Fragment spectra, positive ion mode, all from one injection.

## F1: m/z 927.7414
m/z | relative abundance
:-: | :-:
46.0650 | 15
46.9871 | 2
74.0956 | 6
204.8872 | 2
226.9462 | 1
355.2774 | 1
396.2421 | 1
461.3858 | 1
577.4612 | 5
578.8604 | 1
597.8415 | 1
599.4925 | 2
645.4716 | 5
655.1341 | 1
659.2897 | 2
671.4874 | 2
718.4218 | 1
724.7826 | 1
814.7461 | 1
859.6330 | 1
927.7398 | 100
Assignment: By mass alone: 74.0956 C4H12N+, 46.0650 C2H8N+.

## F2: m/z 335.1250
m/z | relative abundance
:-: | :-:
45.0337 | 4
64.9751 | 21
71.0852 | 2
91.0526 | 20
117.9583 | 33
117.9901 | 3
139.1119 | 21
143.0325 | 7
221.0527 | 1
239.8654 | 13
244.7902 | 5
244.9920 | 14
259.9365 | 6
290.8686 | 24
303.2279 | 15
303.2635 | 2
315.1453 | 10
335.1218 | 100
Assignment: By mass alone: 139.1119 C9H15O+, 71.0852 C5H11+, 45.0337 C2H5O+.

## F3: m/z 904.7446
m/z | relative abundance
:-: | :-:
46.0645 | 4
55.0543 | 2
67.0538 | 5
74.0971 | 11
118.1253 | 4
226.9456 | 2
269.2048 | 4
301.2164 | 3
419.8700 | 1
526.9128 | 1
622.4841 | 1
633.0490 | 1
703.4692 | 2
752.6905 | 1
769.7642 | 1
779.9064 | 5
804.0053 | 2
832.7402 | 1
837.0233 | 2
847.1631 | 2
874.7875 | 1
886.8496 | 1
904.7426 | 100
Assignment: By mass alone: 67.0538 C5H7+, 55.0543 C4H7+, 46.0645 C2H8N+.

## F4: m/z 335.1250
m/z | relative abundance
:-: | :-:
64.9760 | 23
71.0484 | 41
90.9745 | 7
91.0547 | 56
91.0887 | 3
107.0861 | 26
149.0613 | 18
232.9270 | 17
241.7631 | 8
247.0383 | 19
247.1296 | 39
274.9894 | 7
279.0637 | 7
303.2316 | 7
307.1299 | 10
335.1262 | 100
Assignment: Precursor loses CO to 307.1299. By mass alone: 107.0861 C8H11+, 91.0547 C7H7+. Commonly read as 91.0547 (benzyl or tropylium), though other structures fit.

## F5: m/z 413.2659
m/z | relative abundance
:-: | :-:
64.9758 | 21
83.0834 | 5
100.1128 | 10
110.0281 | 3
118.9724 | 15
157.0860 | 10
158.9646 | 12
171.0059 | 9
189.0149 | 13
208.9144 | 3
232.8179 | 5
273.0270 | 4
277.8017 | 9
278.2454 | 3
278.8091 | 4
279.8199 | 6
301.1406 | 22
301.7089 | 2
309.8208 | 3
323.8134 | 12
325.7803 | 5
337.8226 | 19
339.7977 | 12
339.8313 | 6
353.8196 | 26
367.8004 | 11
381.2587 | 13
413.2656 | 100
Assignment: Ion formula C24H38NaO4+; adduct and structure open. This scan alone may not settle the call. Some main peaks are unassigned, so the spectrum may be mixed.

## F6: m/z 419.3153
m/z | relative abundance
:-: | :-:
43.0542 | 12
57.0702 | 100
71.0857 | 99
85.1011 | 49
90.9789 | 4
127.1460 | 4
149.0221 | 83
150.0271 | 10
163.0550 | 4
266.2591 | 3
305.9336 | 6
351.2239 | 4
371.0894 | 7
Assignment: Ion formula probably C26H43O4+. This spectrum alone may not be enough to confirm it. Estimated probability 0.78.

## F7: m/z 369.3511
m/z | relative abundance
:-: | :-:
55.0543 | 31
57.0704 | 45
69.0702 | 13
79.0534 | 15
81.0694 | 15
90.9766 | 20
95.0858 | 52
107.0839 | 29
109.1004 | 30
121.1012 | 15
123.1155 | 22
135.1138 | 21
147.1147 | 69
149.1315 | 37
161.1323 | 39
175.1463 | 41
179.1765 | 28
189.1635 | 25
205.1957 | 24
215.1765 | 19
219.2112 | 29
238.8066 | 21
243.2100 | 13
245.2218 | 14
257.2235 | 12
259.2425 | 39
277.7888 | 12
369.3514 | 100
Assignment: Ion formula C27H45+; adduct and structure open. Likely class: Steroids and steroid derivatives. Estimated probability 1.00.
Structure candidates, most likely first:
  Cholestan-3-One, CC(C)CCCC(C)C1CCC2C3CCC4CC(=O)CCC4(C)C3CCC12C as [M+H-H2O]+: 0.18
  5-beta-cholestan-3-beta,6-beta-diol, CC(C)CCCC(C)C1CCC2C3CC(O)C4CC(O)CCC4(C)C3CCC12C as [M+H-2H2O]+: 0.07
  5beta-cholestane-3alpha,7alpha-diol, CC(C)CCCC(C)C1CCC2C3C(O)CC4CC(O)CCC4(C)C3CCC12C as [M+H-2H2O]+: 0.06
  5alpha-Hydroxycholesterol, CC(C)CCCC(C)C1CCC2C3CCC4(O)CC(O)CCC4(C)C3CCC12C as [M+H-2H2O]+: 0.06
  CC(C)CCCC(C)C1CCC2C3CCC4CC(O)CC(O)C4(C)C3CCC12C as [M+H-2H2O]+: 0.05
  something else: 0.58

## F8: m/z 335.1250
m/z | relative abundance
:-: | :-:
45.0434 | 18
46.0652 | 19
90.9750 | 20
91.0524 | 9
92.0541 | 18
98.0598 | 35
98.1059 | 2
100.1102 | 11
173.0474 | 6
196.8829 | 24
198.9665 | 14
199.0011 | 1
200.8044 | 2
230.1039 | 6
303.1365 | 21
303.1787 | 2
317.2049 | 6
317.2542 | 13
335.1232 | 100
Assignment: By mass alone: 98.0598 C5H8NO+, 46.0652 C2H8N+.

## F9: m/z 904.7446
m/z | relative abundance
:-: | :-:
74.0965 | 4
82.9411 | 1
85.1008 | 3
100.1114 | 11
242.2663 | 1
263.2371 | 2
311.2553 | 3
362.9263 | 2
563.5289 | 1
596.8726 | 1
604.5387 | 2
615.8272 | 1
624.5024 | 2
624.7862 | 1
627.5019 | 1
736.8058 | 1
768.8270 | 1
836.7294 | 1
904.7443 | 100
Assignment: By mass alone: 100.1114 C6H14N+, 85.1008 C6H13+, 74.0965 C4H12N+.

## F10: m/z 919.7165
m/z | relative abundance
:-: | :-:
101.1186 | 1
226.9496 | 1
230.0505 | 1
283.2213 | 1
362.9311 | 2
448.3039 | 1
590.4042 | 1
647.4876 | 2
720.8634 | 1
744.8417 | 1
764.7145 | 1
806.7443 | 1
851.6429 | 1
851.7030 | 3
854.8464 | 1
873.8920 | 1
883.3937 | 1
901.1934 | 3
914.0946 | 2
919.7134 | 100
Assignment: Ion formula C57H100KO6+; adduct and structure open. This ion alone may not settle the call.

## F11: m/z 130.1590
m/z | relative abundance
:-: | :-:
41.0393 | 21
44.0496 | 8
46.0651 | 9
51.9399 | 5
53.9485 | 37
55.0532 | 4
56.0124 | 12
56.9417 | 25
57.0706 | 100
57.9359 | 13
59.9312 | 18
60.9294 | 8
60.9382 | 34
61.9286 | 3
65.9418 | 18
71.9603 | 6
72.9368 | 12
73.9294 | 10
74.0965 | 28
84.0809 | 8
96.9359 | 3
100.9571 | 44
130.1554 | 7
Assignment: Ion formula C8H20N+; adduct and structure open. Some main peaks are unassigned, so the spectrum may be mixed.

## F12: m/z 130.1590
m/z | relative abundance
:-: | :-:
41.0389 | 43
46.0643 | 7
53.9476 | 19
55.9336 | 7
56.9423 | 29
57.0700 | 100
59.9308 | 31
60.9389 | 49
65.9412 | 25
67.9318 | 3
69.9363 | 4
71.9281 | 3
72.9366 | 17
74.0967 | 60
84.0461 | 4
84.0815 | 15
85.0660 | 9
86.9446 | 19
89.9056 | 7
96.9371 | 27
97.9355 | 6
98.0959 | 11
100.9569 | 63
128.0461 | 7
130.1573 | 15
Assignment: Ion formula C8H20N+; adduct and structure open. Some main peaks are unassigned, so the spectrum may be mixed.

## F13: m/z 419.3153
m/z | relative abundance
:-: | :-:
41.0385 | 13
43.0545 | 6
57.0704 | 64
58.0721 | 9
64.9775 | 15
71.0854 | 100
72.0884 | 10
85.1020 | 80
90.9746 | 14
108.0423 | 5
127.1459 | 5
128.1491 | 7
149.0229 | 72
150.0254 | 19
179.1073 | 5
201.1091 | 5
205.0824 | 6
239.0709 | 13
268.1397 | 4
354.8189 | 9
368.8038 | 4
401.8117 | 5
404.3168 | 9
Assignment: Ion formula probably C26H43O4+. This spectrum alone may not be enough to confirm it. Estimated probability 0.68.

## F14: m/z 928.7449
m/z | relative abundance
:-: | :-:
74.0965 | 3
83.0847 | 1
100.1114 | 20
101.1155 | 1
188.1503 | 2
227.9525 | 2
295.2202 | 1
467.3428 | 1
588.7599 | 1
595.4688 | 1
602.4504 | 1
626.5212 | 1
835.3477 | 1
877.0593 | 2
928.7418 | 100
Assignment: By mass alone: 100.1114 C6H14N+, 74.0965 C4H12N+.

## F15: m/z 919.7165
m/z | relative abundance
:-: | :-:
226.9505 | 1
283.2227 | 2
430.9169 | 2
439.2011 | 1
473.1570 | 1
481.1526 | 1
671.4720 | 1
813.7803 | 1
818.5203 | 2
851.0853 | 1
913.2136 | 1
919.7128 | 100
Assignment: Ion formula C57H100KO6+; adduct and structure open. This ion alone may not settle the call.

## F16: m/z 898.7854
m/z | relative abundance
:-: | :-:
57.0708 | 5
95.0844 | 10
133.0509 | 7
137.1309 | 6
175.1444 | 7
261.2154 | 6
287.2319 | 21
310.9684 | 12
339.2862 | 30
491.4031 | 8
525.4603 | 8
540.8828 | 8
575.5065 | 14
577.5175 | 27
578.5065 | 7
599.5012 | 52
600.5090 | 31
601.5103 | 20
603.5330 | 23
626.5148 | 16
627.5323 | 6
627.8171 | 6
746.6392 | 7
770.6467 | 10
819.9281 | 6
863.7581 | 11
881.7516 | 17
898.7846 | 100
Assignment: Ion formula C57H104NO6+; adduct and structure open.

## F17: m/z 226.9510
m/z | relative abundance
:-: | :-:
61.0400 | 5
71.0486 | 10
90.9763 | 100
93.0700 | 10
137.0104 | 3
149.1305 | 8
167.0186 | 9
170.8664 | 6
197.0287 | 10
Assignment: Probably not a sample metabolite as such: salt cluster ion, C3HO4F3Na3+. This scan alone may not settle the call. Estimated probability 0.95.

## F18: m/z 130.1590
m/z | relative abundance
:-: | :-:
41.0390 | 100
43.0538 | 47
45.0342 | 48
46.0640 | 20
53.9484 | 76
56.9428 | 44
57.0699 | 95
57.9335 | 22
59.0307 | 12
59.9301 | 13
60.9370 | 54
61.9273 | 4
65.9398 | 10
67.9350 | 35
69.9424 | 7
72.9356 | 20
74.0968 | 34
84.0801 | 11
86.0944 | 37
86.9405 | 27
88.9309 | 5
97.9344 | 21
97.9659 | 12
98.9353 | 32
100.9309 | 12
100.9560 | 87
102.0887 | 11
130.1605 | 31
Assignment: Ion formula C8H20N+; adduct and structure open. Some main peaks are unassigned, so the spectrum may be mixed.

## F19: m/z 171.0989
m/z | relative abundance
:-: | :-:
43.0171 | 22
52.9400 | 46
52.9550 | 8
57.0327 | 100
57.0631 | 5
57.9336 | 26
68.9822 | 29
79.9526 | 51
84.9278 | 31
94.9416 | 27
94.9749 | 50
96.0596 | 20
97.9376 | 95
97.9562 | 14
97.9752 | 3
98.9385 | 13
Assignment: By mass alone: 57.0327 C3H5O+, 43.0171 C2H3O+.

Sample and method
Species: Homo sapiens
Mass spectrometer: 6545 Q-TOF LC/MS
Study: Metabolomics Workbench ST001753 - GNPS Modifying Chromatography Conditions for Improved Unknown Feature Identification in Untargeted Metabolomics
Keywords: GNPS
MassIVE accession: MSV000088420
